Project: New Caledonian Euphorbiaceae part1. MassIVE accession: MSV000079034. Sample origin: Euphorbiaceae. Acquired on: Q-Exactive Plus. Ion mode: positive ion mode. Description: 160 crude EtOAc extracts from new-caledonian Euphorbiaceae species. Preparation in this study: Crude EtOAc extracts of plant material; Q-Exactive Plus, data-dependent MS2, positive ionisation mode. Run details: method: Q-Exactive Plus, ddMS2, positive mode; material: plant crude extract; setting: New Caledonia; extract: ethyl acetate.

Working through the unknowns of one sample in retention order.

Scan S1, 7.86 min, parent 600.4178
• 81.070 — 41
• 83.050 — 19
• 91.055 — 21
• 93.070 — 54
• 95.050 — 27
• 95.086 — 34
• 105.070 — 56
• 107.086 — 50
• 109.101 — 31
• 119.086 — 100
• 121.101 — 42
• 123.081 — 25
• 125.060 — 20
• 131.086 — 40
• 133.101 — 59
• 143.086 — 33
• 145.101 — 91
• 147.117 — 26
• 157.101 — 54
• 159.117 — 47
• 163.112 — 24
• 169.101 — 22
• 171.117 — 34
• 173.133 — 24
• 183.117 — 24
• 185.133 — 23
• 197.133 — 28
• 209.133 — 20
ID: By mass alone: 173.133 C13H17+, 171.117 C13H15+, 169.101 C13H13+, 163.112 C11H15O+, 159.117 C12H15+, 157.101 C12H13+, 147.117 C11H15+, 145.101 C11H13+, 143.086 C11H11+, 131.086 C10H11+, 125.060 C7H9O2+, 123.081 C8H11O+, 119.086 C9H11+, 109.101 C8H13+, 107.086 C8H11+, 105.070 C8H9+, 95.086 C7H11+, 95.050 C6H7O+, 93.070 C7H9+, 91.055 C7H7+, 83.050 C5H7O+, 81.070 C6H9+. Formula: undetermined. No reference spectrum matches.

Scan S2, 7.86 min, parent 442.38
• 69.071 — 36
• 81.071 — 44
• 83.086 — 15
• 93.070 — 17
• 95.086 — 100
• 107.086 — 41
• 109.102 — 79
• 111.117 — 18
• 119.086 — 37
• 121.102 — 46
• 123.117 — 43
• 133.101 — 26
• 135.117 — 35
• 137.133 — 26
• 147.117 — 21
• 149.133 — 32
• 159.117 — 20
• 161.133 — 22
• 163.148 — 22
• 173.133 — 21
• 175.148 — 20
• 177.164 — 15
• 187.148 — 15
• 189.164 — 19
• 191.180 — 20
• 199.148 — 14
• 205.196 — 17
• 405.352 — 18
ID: By mass alone: 173.133 C13H17+, 163.148 C12H19+, 161.133 C12H17+, 159.117 C12H15+, 149.133 C11H17+, 147.117 C11H15+, 137.133 C10H17+, 123.117 C9H15+, 119.086 C9H11+, 111.117 C8H15+, 109.102 C8H13+, 107.086 C8H11+, 95.086 C7H11+, 93.070 C7H9+, 83.086 C6H11+, 81.071 C6H9+. Formula: undetermined. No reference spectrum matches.

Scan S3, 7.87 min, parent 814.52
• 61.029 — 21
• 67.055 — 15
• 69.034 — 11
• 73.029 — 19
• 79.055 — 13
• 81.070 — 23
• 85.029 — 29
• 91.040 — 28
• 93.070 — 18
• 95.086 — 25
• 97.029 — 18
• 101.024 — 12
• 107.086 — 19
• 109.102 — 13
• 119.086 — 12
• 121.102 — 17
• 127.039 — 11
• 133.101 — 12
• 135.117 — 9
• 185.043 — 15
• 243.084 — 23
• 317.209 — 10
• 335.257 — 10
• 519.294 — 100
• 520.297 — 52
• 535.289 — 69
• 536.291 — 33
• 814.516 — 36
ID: By mass alone: 127.039 C6H7O3+, 119.086 C9H11+, 107.086 C8H11+, 101.024 C4H5O3+, 97.029 C5H5O2+, 95.086 C7H11+, 93.070 C7H9+, 91.040 C3H7O3+, 85.029 C4H5O2+, 81.070 C6H9+, 69.034 C4H5O+. Formula: undetermined. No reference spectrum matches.

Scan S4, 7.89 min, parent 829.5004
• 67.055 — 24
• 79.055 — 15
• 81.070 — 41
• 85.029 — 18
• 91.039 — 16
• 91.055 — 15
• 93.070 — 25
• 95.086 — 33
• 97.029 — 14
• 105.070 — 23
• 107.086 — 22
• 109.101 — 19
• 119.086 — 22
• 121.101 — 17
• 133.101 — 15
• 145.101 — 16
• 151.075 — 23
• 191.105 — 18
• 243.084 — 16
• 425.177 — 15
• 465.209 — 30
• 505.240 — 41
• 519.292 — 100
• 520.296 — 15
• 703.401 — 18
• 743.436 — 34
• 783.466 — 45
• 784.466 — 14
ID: By mass alone: 145.101 C11H13+, 119.086 C9H11+, 109.101 C8H13+, 107.086 C8H11+, 105.070 C8H9+, 97.029 C5H5O2+, 95.086 C7H11+, 93.070 C7H9+, 91.055 C7H7+, 91.039 C3H7O3+, 85.029 C4H5O2+, 81.070 C6H9+, 79.055 C6H7+, 67.055 C5H7+. Formula: undetermined. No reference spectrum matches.

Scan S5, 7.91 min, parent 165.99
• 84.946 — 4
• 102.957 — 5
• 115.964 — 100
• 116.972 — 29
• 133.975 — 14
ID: Likely inorganic or metal-containing ion.

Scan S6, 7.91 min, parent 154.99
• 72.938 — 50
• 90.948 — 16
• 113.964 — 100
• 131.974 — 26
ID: Likely inorganic or metal-containing ion.

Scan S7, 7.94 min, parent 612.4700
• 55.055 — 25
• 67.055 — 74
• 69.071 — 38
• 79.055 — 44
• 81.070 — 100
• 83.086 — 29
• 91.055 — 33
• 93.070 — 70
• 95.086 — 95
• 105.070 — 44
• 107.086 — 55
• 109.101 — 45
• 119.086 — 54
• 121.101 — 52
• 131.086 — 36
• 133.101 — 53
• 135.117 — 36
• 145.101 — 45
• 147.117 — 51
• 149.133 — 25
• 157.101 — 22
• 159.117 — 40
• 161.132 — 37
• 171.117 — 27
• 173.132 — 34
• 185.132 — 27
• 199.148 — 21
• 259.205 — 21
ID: The ion is C39H63O5+. The selected precursor is its M+1 isotope peak.

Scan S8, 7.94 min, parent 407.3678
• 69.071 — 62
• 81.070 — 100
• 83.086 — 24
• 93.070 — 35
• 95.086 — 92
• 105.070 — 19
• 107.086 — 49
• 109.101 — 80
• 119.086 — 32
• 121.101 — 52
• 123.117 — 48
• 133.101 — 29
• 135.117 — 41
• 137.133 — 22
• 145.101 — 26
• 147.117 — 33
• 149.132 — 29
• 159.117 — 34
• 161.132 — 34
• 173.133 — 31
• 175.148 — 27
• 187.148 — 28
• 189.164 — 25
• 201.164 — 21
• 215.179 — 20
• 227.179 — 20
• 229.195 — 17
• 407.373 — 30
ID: By mass alone: 173.133 C13H17+, 161.132 C12H17+, 159.117 C12H15+, 149.132 C11H17+, 147.117 C11H15+, 145.101 C11H13+, 137.133 C10H17+, 123.117 C9H15+, 119.086 C9H11+, 109.101 C8H13+, 107.086 C8H11+, 105.070 C8H9+, 95.086 C7H11+, 93.070 C7H9+, 83.086 C6H11+, 81.070 C6H9+, 69.071 C5H9+. Formula: undetermined. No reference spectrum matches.

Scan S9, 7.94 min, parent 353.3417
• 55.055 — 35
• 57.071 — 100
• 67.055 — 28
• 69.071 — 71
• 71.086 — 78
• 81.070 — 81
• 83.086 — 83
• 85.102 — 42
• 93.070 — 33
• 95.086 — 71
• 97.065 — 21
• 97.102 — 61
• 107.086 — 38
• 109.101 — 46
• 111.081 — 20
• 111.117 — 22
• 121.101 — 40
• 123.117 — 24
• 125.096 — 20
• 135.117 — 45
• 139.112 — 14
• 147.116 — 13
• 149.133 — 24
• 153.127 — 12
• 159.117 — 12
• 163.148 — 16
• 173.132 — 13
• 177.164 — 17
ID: By mass alone: 153.127 C10H17O+, 149.133 C11H17+, 147.116 C11H15+, 139.112 C9H15O+, 125.096 C8H13O+, 123.117 C9H15+, 111.117 C8H15+, 111.081 C7H11O+, 109.101 C8H13+, 107.086 C8H11+, 97.102 C7H13+, 97.065 C6H9O+, 95.086 C7H11+, 93.070 C7H9+, 85.102 C6H13+, 83.086 C6H11+, 81.070 C6H9+, 71.086 C5H11+, 67.055 C5H7+. Formula: undetermined. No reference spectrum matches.

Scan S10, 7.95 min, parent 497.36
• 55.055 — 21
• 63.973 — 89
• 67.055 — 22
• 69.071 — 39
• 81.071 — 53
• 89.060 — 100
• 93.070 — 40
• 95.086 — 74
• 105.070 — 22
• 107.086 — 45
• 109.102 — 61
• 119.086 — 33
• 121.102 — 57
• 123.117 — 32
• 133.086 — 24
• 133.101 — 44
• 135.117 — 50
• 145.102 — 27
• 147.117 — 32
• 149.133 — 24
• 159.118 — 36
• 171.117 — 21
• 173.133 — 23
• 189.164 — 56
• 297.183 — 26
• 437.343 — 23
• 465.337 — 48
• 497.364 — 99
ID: By mass alone: 171.117 C13H15+, 159.118 C12H15+, 149.133 C11H17+, 147.117 C11H15+, 145.102 C11H13+, 123.117 C9H15+, 119.086 C9H11+, 109.102 C8H13+, 107.086 C8H11+, 105.070 C8H9+, 95.086 C7H11+, 93.070 C7H9+, 89.060 C4H9O2+, 67.055 C5H7+. Formula: undetermined. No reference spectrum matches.

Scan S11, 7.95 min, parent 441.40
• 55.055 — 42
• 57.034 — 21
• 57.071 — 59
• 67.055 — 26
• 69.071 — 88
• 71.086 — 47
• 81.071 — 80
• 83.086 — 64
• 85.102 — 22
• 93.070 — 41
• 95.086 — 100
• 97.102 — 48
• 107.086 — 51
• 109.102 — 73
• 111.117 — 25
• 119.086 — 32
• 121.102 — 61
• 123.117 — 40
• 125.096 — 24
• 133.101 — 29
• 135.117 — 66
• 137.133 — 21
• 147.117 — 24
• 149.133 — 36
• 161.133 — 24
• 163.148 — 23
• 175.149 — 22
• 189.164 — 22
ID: By mass alone: 163.148 C12H19+, 161.133 C12H17+, 149.133 C11H17+, 147.117 C11H15+, 137.133 C10H17+, 125.096 C8H13O+, 123.117 C9H15+, 119.086 C9H11+, 111.117 C8H15+, 109.102 C8H13+, 107.086 C8H11+, 97.102 C7H13+, 95.086 C7H11+, 93.070 C7H9+, 85.102 C6H13+, 83.086 C6H11+. Formula: undetermined. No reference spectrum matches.

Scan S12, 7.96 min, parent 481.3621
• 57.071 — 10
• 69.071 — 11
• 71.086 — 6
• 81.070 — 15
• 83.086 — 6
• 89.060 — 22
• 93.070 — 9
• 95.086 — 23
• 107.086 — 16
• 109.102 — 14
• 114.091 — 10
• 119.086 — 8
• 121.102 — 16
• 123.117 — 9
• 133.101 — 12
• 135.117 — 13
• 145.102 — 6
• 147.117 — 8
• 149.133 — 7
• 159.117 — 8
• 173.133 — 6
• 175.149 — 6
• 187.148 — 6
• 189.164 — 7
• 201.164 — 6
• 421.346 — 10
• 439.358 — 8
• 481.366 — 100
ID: By mass alone: 173.133 C13H17+, 159.117 C12H15+, 149.133 C11H17+, 147.117 C11H15+, 145.102 C11H13+, 123.117 C9H15+, 119.086 C9H11+, 114.091 C6H12NO+, 109.102 C8H13+, 107.086 C8H11+, 95.086 C7H11+, 93.070 C7H9+, 89.060 C4H9O2+, 81.070 C6H9+, 71.086 C5H11+. Formula: undetermined. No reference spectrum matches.

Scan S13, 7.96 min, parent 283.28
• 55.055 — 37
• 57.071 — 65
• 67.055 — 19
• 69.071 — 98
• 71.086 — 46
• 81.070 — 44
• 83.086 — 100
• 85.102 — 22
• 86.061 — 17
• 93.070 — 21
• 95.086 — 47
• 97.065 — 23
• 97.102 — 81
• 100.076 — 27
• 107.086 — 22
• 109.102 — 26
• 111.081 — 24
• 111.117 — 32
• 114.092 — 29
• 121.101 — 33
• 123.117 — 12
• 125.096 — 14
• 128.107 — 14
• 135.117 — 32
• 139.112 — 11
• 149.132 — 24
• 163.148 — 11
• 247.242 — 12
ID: By mass alone: 83.086 C6H11+, 81.070 C6H9+, 71.086 C5H11+, 69.071 C5H9+, 67.055 C5H7+. Formula: undetermined. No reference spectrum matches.

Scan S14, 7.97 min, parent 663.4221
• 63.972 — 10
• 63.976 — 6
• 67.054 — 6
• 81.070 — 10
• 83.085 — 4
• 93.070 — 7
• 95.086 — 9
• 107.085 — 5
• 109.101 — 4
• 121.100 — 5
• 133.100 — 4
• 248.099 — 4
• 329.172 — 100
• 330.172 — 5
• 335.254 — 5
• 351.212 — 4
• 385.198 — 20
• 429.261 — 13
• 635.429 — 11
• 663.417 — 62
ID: By mass alone: 95.086 C7H11+, 93.070 C7H9+, 81.070 C6H9+, 67.054 C5H7+. Formula: undetermined. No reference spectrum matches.

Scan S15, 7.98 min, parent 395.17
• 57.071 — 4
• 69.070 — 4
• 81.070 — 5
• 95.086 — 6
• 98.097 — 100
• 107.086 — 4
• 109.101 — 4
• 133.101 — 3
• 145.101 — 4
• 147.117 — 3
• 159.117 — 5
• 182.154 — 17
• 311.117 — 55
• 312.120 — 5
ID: By mass alone: 98.097 C6H12N+, 95.086 C7H11+, 81.070 C6H9+. Formula: undetermined. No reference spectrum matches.

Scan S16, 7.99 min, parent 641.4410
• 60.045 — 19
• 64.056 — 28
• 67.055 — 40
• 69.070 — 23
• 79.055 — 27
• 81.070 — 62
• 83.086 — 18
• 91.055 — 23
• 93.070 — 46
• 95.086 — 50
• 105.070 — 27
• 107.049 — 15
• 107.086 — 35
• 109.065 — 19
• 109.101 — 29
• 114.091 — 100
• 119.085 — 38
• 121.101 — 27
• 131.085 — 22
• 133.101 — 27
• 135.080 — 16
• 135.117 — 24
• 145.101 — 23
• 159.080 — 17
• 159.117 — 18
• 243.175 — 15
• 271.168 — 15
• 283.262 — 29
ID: Best ion formula, uncertain: C42H58NO4+. The selected precursor is its M+1 isotope peak.

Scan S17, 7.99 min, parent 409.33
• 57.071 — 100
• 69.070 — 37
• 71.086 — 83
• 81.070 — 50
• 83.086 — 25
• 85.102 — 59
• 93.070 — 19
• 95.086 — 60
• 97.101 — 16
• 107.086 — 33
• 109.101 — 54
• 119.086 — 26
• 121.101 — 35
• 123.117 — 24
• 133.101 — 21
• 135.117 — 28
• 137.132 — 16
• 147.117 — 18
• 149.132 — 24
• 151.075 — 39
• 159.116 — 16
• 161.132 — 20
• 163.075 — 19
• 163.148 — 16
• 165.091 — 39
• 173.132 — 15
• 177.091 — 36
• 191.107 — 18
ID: By mass alone: 161.132 C12H17+, 147.117 C11H15+, 123.117 C9H15+, 119.086 C9H11+, 109.101 C8H13+, 107.086 C8H11+, 97.101 C7H13+, 95.086 C7H11+, 93.070 C7H9+, 85.102 C6H13+, 83.086 C6H11+, 81.070 C6H9+, 71.086 C5H11+, 69.070 C5H9+. Formula: undetermined. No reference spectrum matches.

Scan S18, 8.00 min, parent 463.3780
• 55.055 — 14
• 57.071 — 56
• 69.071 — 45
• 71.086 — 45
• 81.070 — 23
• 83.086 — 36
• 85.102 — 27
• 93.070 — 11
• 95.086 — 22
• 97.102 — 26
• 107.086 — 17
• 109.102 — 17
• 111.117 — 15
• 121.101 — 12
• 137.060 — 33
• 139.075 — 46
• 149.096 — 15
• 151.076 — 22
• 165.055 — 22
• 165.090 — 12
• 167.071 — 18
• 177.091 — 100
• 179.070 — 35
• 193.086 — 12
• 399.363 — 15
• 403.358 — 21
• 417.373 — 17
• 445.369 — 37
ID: By mass alone: 167.071 C9H11O3+, 151.076 C9H11O2+, 149.096 C10H13O+, 111.117 C8H15+, 109.102 C8H13+, 107.086 C8H11+, 97.102 C7H13+, 95.086 C7H11+, 93.070 C7H9+, 85.102 C6H13+, 83.086 C6H11+, 81.070 C6H9+, 71.086 C5H11+, 69.071 C5H9+. Formula: undetermined. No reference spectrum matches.

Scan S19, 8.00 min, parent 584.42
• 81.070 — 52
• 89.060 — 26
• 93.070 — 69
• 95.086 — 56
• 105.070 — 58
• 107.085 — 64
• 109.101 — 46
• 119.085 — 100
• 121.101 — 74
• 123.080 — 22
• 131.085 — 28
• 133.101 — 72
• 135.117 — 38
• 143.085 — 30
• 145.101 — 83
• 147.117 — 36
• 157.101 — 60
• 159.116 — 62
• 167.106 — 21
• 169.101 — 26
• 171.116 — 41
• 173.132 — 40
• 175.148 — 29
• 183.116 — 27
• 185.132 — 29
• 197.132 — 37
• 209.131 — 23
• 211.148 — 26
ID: By mass alone: 173.132 C13H17+, 147.117 C11H15+, 145.101 C11H13+, 143.085 C11H11+, 131.085 C10H11+, 119.085 C9H11+, 109.101 C8H13+, 107.085 C8H11+, 105.070 C8H9+, 95.086 C7H11+, 93.070 C7H9+, 89.060 C4H9O2+, 81.070 C6H9+. Formula: undetermined. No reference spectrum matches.
